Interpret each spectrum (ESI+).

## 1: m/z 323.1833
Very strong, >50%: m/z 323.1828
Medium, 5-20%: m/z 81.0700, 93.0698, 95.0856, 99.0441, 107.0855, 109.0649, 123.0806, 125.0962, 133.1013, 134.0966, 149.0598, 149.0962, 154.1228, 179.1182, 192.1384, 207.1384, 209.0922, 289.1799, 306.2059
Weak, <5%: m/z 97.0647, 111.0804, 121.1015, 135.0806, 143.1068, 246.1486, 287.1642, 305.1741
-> Likely formula C16H28O5 ([M+Na]+, ion C16H28NaO5+). Another ion of the same compound would help confirm this. Confidence 0.80. RT 4.0 min.
Assigned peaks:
- m/z 323.1828 C16H28NaO5+ precursor
- m/z 207.1384 C13H19O2+
- m/z 149.0962 C10H13O+
- m/z 149.0598 C9H9O2+
- m/z 143.1068 C8H15O2+
- m/z 135.0806 C9H11O+
- m/z 133.1013 C10H13+
- m/z 125.0962 C8H13O+
- m/z 123.0806 C8H11O+
- m/z 121.1015 C9H13+
- m/z 111.0804 C7H11O+
- m/z 109.0649 C7H9O+
- m/z 107.0855 C8H11+
- m/z 99.0441 C5H7O2+
- m/z 97.0647 C6H9O+
- m/z 95.0856 C7H11+
- m/z 93.0698 C7H9+
- m/z 81.0700 C6H9+

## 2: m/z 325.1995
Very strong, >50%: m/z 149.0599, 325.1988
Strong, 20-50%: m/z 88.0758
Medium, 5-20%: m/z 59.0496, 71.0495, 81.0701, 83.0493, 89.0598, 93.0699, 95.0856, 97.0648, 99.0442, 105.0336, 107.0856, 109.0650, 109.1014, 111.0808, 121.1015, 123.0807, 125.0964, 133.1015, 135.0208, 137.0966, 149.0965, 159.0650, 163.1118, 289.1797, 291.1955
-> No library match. Formula: undetermined. By mass alone: 163.1118 C11H15O+, 149.0965 C10H13O+, 137.0966 C9H13O+, 133.1015 C10H13+, 125.0964 C8H13O+, 123.0807 C8H11O+, 121.1015 C9H13+, 111.0808 C7H11O+, 109.1014 C8H13+, 109.0650 C7H9O+, 107.0856 C8H11+, 99.0442 C5H7O2+, 97.0648 C6H9O+, 95.0856 C7H11+, 93.0699 C7H9+, 89.0598 C4H9O2+, 88.0758 C4H10NO+, 83.0493 C5H7O+, 81.0701 C6H9+, 71.0495 C4H7O+, 59.0496 C3H7O+. Commonly read as 89.0598 (polyethylene glycol unit), though other structures fit. RT 3.9 min.

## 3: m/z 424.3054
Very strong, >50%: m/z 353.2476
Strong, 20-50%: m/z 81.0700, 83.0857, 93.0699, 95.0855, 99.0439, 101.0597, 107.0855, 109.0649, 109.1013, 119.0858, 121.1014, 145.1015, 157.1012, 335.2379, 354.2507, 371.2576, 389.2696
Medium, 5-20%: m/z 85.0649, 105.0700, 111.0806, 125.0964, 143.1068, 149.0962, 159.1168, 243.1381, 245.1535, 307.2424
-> Likely formula C24H38O5 ([M+NH4]+, ion C24H42NO5+). Confidence 1.00. RT 4.0 min.
Chance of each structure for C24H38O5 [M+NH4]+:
- 0.30 3-alpha-7-beta-12-keto, CC(CCC(=O)O)C1CCC2C3C(O)CC4CC(O)CCC4(C)C3CC(=O)C12C
- 0.06 CC(CCC(=O)O)C1CCC2C3C(O)CC4CC(O)CCC4(C)C3C(=O)CC12C
- 0.03 3alpha,12beta-Dihydroxy-11-oxo-5beta-cholan-24-oic Acid, CC(CCC(=O)O)C1CCC2C3CCC4CC(O)CCC4(C)C3C(=O)C(O)C12C
- 0.03 CC(CCC(=O)O)C1CCC2C3C(=O)C(O)C4CC(O)CCC4(C)C3CCC12C
- 0.58 not listed
Assigned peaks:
- m/z 389.2696 C24H37O4+ (loss of H2O + NH3)
- m/z 371.2576 C24H35O3+ (loss of 2 H2O + NH3)
- m/z 353.2476 C24H33O2+ (loss of H9NO3)
- m/z 335.2379 C24H31O+ (loss of H11NO4)
- m/z 307.2424 C23H31+
- m/z 159.1168 C12H15+
- m/z 157.1012 C12H13+
- m/z 149.0962 C10H13O+
- m/z 145.1015 C11H13+
- m/z 143.1068 C8H15O2+
- m/z 125.0964 C8H13O+
- m/z 121.1014 C9H13+
- m/z 119.0858 C9H11+
- m/z 111.0806 C7H11O+
- m/z 109.1013 C8H13+
- m/z 109.0649 C7H9O+
- m/z 107.0855 C8H11+
- m/z 105.0700 C8H9+
- m/z 101.0597 C5H9O2+
- m/z 99.0439 C5H7O2+
- m/z 95.0855 C7H11+
- m/z 93.0699 C7H9+
- m/z 85.0649 C5H9O+
- m/z 83.0857 C6H11+
- m/z 81.0700 C6H9+

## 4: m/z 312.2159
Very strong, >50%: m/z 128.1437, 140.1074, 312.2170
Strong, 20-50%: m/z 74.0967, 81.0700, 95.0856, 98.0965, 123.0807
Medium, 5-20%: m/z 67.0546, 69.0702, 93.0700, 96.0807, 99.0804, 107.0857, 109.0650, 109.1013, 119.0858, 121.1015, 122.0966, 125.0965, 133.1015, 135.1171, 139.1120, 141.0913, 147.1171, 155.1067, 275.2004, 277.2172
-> Tentative composition C17H30NO4+. This scan alone may not settle the call. Confidence 0.69. RT 3.9 min.
Assigned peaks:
- m/z 312.2170 C17H30NO4+ precursor
- m/z 155.1067 C9H15O2+
- m/z 147.1171 C11H15+
- m/z 141.0913 C8H13O2+
- m/z 140.1074 C8H14NO+
- m/z 139.1120 C9H15O+
- m/z 135.1171 C10H15+
- m/z 133.1015 C10H13+
- m/z 128.1437 C8H18N+
- m/z 125.0965 C8H13O+
- m/z 123.0807 C8H11O+
- m/z 122.0966 C8H12N+
- m/z 121.1015 C9H13+
- m/z 119.0858 C9H11+
- m/z 109.1013 C8H13+
- m/z 109.0650 C7H9O+
- m/z 107.0857 C8H11+
- m/z 99.0804 C6H11O+
- m/z 98.0965 C6H12N+
- m/z 96.0807 C6H10N+
- m/z 95.0856 C7H11+
- m/z 93.0700 C7H9+
- m/z 81.0700 C6H9+
- m/z 74.0967 C4H12N+
- m/z 69.0702 C5H9+
- m/z 67.0546 C5H7+

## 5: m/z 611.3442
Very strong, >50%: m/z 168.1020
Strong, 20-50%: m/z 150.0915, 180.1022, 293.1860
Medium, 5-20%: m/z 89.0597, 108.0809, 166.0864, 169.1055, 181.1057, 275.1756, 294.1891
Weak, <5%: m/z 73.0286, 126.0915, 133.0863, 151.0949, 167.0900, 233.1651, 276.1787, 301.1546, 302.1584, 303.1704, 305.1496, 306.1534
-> Tentative composition C33H47N4O7+. Class: Tetrapyrroles and derivatives. Confidence 0.85. RT 3.9 min.
Assigned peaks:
- m/z 293.1860 C16H25N2O3+
- m/z 275.1756 C16H23N2O2+
- m/z 180.1022 C10H14NO2+
- m/z 168.1020 C9H14NO2+
- m/z 166.0864 C9H12NO2+
- m/z 150.0915 C9H12NO+
- m/z 126.0915 C7H12NO+
- m/z 108.0809 C7H10N+

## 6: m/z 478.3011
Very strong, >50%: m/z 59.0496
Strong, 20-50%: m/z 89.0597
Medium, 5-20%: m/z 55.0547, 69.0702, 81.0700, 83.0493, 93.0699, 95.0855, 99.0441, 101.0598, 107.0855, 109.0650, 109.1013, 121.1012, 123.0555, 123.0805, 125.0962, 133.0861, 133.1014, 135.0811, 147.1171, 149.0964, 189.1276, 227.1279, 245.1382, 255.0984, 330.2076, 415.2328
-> Likely formula C23H40O9 ([M+NH4]+, ion C23H44NO9+). Confidence 0.81. RT 4.0 min.
Assigned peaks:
- m/z 415.2328 C21H35O8+ (loss of C2H9NO)
- m/z 330.2076 C20H28NO3+
- m/z 245.1382 C12H21O5+
- m/z 227.1279 C12H19O4+
- m/z 189.1276 C13H17O+
- m/z 149.0964 C10H13O+
- m/z 147.1171 C11H15+
- m/z 135.0811 C9H11O+
- m/z 133.1014 C10H13+
- m/z 133.0861 C6H13O3+
- m/z 125.0962 C8H13O+
- m/z 123.0805 C8H11O+
- m/z 121.1012 C9H13+
- m/z 109.1013 C8H13+
- m/z 109.0650 C7H9O+
- m/z 107.0855 C8H11+
- m/z 101.0598 C5H9O2+
- m/z 99.0441 C5H7O2+
- m/z 95.0855 C7H11+
- m/z 93.0699 C7H9+
- m/z 89.0597 C4H9O2+
- m/z 83.0493 C5H7O+
- m/z 81.0700 C6H9+
- m/z 69.0702 C5H9+
- m/z 59.0496 C3H7O+
- m/z 55.0547 C4H7+

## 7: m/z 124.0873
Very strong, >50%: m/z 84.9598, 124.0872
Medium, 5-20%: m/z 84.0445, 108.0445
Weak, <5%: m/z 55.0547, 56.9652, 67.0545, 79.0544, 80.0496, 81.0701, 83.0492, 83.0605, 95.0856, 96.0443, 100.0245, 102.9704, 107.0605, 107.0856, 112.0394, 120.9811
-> Tentative composition C6H10N3+. May be an in-source fragment. RT 4.0 min.

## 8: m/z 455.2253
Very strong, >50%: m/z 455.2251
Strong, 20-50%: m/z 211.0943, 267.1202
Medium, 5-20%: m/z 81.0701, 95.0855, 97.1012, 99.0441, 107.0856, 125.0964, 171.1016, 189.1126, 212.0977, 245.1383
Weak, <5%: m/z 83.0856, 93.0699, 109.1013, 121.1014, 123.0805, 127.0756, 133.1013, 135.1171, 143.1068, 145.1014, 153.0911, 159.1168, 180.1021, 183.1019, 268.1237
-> Tentative composition C21H36NaO9+. RT 4.0 min.
Assigned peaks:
- m/z 455.2251 C21H36NaO9+ precursor
- m/z 267.1202 C12H20NaO5+
- m/z 245.1383 C12H21O5+
- m/z 211.0943 C9H16NaO4+
- m/z 189.1126 C9H17O4+
- m/z 183.1019 C10H15O3+
- m/z 171.1016 C9H15O3+
- m/z 159.1168 C12H15+
- m/z 153.0911 C9H13O2+
- m/z 145.1014 C11H13+
- m/z 143.1068 C8H15O2+
- m/z 135.1171 C10H15+
- m/z 133.1013 C10H13+
- m/z 127.0756 C7H11O2+
- m/z 125.0964 C8H13O+
- m/z 123.0805 C8H11O+
- m/z 121.1014 C9H13+
- m/z 109.1013 C8H13+
- m/z 107.0856 C8H11+
- m/z 99.0441 C5H7O2+
- m/z 97.1012 C7H13+
- m/z 95.0855 C7H11+
- m/z 93.0699 C7H9+
- m/z 83.0856 C6H11+
- m/z 81.0701 C6H9+

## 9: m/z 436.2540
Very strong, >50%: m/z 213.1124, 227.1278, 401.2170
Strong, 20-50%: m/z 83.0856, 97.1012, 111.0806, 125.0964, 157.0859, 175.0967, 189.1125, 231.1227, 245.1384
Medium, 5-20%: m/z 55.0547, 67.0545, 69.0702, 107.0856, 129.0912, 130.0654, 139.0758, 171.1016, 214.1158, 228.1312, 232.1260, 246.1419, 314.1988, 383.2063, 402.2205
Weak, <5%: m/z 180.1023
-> Tentative composition C20H38NO9+. RT 3.9 min.
Assigned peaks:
- m/z 401.2170 C20H33O8+ (loss of H2O + NH3)
- m/z 383.2063 C20H31O7+ (loss of 2 H2O + NH3)
- m/z 245.1384 C12H21O5+
- m/z 231.1227 C11H19O5+
- m/z 227.1278 C12H19O4+
- m/z 213.1124 C11H17O4+
- m/z 189.1125 C9H17O4+
- m/z 180.1023 C10H14NO2+
- m/z 175.0967 C8H15O4+
- m/z 171.1016 C9H15O3+
- m/z 157.0859 C8H13O3+
- m/z 139.0758 C8H11O2+
- m/z 129.0912 C7H13O2+
- m/z 125.0964 C8H13O+
- m/z 111.0806 C7H11O+
- m/z 107.0856 C8H11+
- m/z 97.1012 C7H13+
- m/z 83.0856 C6H11+
- m/z 69.0702 C5H9+
- m/z 67.0545 C5H7+
- m/z 55.0547 C4H7+

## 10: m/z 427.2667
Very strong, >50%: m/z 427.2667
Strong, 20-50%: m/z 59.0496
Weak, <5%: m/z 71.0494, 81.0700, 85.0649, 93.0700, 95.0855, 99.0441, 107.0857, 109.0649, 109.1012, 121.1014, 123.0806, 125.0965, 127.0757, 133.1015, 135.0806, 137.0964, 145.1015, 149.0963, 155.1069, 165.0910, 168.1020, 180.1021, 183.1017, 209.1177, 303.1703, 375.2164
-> Tentatively the lipid MG 18:1;O3 (C21H40O7, [M+Na]+). Another ion of the same compound would help confirm this. Confidence 0.69. RT 3.8 min.
Assigned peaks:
- m/z 427.2667 C21H40NaO7+ precursor
- m/z 209.1177 C12H17O3+
- m/z 183.1017 C10H15O3+
- m/z 165.0910 C10H13O2+
- m/z 155.1069 C9H15O2+
- m/z 149.0963 C10H13O+
- m/z 145.1015 C11H13+
- m/z 137.0964 C9H13O+
- m/z 135.0806 C9H11O+
- m/z 133.1015 C10H13+
- m/z 127.0757 C7H11O2+
- m/z 125.0965 C8H13O+
- m/z 123.0806 C8H11O+
- m/z 121.1014 C9H13+
- m/z 109.1012 C8H13+
- m/z 109.0649 C7H9O+
- m/z 107.0857 C8H11+
- m/z 99.0441 C5H7O2+
- m/z 95.0855 C7H11+
- m/z 93.0700 C7H9+
- m/z 85.0649 C5H9O+
- m/z 81.0700 C6H9+
- m/z 71.0494 C4H7O+
- m/z 59.0496 C3H7O+

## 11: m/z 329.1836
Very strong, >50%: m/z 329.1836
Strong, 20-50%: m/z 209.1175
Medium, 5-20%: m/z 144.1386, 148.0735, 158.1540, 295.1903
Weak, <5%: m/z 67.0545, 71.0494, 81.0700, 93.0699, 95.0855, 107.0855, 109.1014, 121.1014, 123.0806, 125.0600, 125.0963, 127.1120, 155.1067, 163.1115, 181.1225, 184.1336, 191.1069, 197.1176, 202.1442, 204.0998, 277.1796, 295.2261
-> Tentative composition C17H26N2NaO3+. Another ion of the same compound would help confirm this. Confidence 0.70. RT 3.7 min.
Assigned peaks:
- m/z 329.1836 C17H26N2NaO3+ precursor
- m/z 277.1796 C17H25O3+ (loss of HN2Na)
- m/z 209.1175 C12H17O3+
- m/z 204.0998 C10H15NNaO2+
- m/z 202.1442 C10H20NO3+
- m/z 197.1176 C11H17O3+
- m/z 191.1069 C12H15O2+
- m/z 184.1336 C10H18NO2+
- m/z 181.1225 C11H17O2+
- m/z 163.1115 C11H15O+
- m/z 158.1540 C9H20NO+
- m/z 155.1067 C9H15O2+
- m/z 148.0735 C7H11NNaO+
- m/z 144.1386 C8H18NO+
- m/z 127.1120 C8H15O+
- m/z 125.0963 C8H13O+
- m/z 125.0600 C7H9O2+
- m/z 123.0806 C8H11O+
- m/z 121.1014 C9H13+
- m/z 109.1014 C8H13+
- m/z 107.0855 C8H11+
- m/z 95.0855 C7H11+
- m/z 93.0699 C7H9+
- m/z 81.0700 C6H9+
- m/z 71.0494 C4H7O+
- m/z 67.0545 C5H7+

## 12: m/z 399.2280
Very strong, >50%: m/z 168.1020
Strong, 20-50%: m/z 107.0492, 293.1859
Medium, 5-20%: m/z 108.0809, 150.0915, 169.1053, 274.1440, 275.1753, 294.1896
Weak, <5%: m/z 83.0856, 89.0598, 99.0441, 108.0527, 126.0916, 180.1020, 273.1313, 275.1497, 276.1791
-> Likely formula C23H30N2O4 ([M+H]+, ion C23H31N2O4+). Confidence 0.85. RT 3.8 min.
Assigned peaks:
- m/z 293.1859 C16H25N2O3+
- m/z 275.1753 C16H23N2O2+
- m/z 274.1440 C16H20NO3+
- m/z 168.1020 C9H14NO2+
- m/z 150.0915 C9H12NO+
- m/z 108.0809 C7H10N+
- m/z 107.0492 C7H7O+

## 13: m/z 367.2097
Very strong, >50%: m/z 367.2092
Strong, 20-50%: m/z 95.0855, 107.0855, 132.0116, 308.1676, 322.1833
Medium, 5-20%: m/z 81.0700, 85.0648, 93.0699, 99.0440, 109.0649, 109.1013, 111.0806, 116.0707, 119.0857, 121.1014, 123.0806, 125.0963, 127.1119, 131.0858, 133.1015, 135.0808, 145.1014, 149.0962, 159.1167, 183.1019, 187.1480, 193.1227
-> Tentative composition C18H32NaO6+. Another ion of the same compound would help confirm this. Confidence 0.51. RT 4.0 min.
Assigned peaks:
- m/z 367.2092 C18H32NaO6+ precursor
- m/z 193.1227 C12H17O2+
- m/z 187.1480 C14H19+
- m/z 183.1019 C10H15O3+
- m/z 159.1167 C12H15+
- m/z 149.0962 C10H13O+
- m/z 145.1014 C11H13+
- m/z 135.0808 C9H11O+
- m/z 133.1015 C10H13+
- m/z 131.0858 C10H11+
- m/z 127.1119 C8H15O+
- m/z 125.0963 C8H13O+
- m/z 123.0806 C8H11O+
- m/z 121.1014 C9H13+
- m/z 119.0857 C9H11+
- m/z 111.0806 C7H11O+
- m/z 109.1013 C8H13+
- m/z 109.0649 C7H9O+
- m/z 107.0855 C8H11+
- m/z 99.0440 C5H7O2+
- m/z 95.0855 C7H11+
- m/z 93.0699 C7H9+
- m/z 85.0648 C5H9O+
- m/z 81.0700 C6H9+

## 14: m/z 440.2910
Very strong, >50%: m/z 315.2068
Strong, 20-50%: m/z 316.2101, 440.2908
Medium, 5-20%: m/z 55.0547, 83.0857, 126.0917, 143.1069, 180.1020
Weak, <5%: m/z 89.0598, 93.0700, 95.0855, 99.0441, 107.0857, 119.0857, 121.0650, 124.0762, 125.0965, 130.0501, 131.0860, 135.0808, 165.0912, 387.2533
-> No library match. Ranked ion formulas (unconfirmed): C26H38N3O3+, score 0.62. The first would be C26H37N3O3 as [M+H]+. If C26H38N3O3+: fragment formulas: 315.2068 C19H27N2O2+, 180.1020 C10H14NO2+, 143.1069 C8H15O2+, 126.0917 C7H12NO+, 83.0857 C6H11+, 55.0547 C4H7+. RT 3.9 min.

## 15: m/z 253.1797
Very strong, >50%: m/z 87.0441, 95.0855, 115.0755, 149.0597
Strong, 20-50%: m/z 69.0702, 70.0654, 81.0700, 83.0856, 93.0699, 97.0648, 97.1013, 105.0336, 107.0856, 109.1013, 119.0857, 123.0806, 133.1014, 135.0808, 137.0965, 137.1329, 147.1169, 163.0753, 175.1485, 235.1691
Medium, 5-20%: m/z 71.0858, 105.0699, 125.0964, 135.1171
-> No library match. Formula: undetermined. Precursor loses H2O to 235.1691. By mass alone: 147.1169 C11H15+, 137.1329 C10H17+, 137.0965 C9H13O+, 135.1171 C10H15+, 135.0808 C9H11O+, 133.1014 C10H13+, 125.0964 C8H13O+, 123.0806 C8H11O+, 119.0857 C9H11+, 115.0755 C6H11O2+, 109.1013 C8H13+, 107.0856 C8H11+, 105.0699 C8H9+, 97.1013 C7H13+, 97.0648 C6H9O+, 95.0855 C7H11+, 93.0699 C7H9+, 87.0441 C4H7O2+, 83.0856 C6H11+, 81.0700 C6H9+, 71.0858 C5H11+, 69.0702 C5H9+. RT 4.0 min.

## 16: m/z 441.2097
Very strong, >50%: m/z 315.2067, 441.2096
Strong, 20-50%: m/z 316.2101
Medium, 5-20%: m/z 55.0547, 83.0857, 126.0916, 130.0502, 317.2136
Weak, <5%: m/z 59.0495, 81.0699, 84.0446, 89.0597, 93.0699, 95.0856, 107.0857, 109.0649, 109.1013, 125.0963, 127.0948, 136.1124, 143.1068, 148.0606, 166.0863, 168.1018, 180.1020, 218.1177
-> Ion formula C20H34NaO9+; adduct and structure open. This scan alone may not settle the call. RT 3.9 min.

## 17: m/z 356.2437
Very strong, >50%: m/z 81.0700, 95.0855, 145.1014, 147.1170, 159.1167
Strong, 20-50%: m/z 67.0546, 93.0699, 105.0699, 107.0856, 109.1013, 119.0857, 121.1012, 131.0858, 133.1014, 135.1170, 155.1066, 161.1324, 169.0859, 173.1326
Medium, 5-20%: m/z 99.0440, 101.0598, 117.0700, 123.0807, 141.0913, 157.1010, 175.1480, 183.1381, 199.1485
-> Tentative composition C19H34NO5+. This scan alone may not settle the call. Confidence 0.78. RT 4.0 min.
Assigned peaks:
- m/z 183.1381 C11H19O2+
- m/z 175.1480 C13H19+
- m/z 173.1326 C13H17+
- m/z 169.0859 C9H13O3+
- m/z 161.1324 C12H17+
- m/z 159.1167 C12H15+
- m/z 157.1010 C12H13+
- m/z 155.1066 C9H15O2+
- m/z 147.1170 C11H15+
- m/z 145.1014 C11H13+
- m/z 141.0913 C8H13O2+
- m/z 135.1170 C10H15+
- m/z 133.1014 C10H13+
- m/z 131.0858 C10H11+
- m/z 123.0807 C8H11O+
- m/z 121.1012 C9H13+
- m/z 119.0857 C9H11+
- m/z 117.0700 C9H9+
- m/z 109.1013 C8H13+
- m/z 107.0856 C8H11+
- m/z 105.0699 C8H9+
- m/z 101.0598 C5H9O2+
- m/z 99.0440 C5H7O2+
- m/z 95.0855 C7H11+
- m/z 93.0699 C7H9+
- m/z 81.0700 C6H9+
- m/z 67.0546 C5H7+

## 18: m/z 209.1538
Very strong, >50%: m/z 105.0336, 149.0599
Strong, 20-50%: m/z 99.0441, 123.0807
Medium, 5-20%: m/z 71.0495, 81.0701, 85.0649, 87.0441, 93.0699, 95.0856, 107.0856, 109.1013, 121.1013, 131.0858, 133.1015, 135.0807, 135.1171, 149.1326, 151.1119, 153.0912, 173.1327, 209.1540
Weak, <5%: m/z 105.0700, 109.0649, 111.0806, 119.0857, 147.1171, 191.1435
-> Likely formula C13H20O2 ([M+H]+, ion C13H21O2+). Confidence 0.85. RT 4.0 min.
Chance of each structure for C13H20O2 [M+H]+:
- 0.06 CC(=O)C=CC12OC1(C)CCCC2(C)C
- 0.06 CC1=CC(=O)CC(C)(C)C1C=CC(C)O
- 0.88 not listed
Assigned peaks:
- m/z 209.1540 C13H21O2+ precursor
- m/z 191.1435 C13H19O+ (loss of H2O)
- m/z 173.1327 C13H17+ (loss of 2 H2O)
- m/z 153.0912 C9H13O2+ (loss of C4H8)
- m/z 151.1119 C10H15O+ (loss of C3H6O)
- m/z 149.1326 C11H17+ (loss of C2H4O2)
- m/z 135.1171 C10H15+ (loss of C3H6O2)
- m/z 135.0807 C9H11O+ (loss of C4H10O)
- m/z 133.1015 C10H13+ (loss of C3H8O2)
- m/z 131.0858 C10H11+ (loss of C3H10O2)
- m/z 123.0807 C8H11O+ (loss of C5H10O)
- m/z 121.1013 C9H13+ (loss of C4H8O2)
- m/z 119.0857 C9H11+ (loss of C4H10O2)
- m/z 111.0806 C7H11O+ (loss of C6H10O)
- m/z 109.1013 C8H13+
- m/z 109.0649 C7H9O+
- m/z 107.0856 C8H11+
- m/z 105.0700 C8H9+
- m/z 105.0336 C7H5O+
- m/z 99.0441 C5H7O2+
- m/z 95.0856 C7H11+
- m/z 93.0699 C7H9+
- m/z 87.0441 C4H7O2+
- m/z 85.0649 C5H9O+
- m/z 81.0701 C6H9+
- m/z 71.0495 C4H7O+

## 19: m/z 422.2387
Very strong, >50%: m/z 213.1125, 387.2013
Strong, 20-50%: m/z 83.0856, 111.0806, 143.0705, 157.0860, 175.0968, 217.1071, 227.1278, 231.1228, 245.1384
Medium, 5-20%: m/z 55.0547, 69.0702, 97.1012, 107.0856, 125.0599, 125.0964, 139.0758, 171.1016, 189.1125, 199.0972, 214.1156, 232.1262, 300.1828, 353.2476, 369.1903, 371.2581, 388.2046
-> Tentative composition C19H36NO9+. RT 3.6 min.
Assigned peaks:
- m/z 387.2013 C19H31O8+ (loss of H2O + NH3)
- m/z 369.1903 C19H29O7+ (loss of 2 H2O + NH3)
- m/z 245.1384 C12H21O5+
- m/z 231.1228 C11H19O5+
- m/z 227.1278 C12H19O4+
- m/z 217.1071 C10H17O5+
- m/z 213.1125 C11H17O4+
- m/z 199.0972 C10H15O4+
- m/z 189.1125 C9H17O4+
- m/z 175.0968 C8H15O4+
- m/z 171.1016 C9H15O3+
- m/z 157.0860 C8H13O3+
- m/z 143.0705 C7H11O3+
- m/z 139.0758 C8H11O2+
- m/z 125.0964 C8H13O+
- m/z 125.0599 C7H9O2+
- m/z 111.0806 C7H11O+
- m/z 107.0856 C8H11+
- m/z 97.1012 C7H13+
- m/z 83.0856 C6H11+
- m/z 69.0702 C5H9+
- m/z 55.0547 C4H7+

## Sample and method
Organism: Homo sapiens
Mass spectrometer: Q Exactive
Study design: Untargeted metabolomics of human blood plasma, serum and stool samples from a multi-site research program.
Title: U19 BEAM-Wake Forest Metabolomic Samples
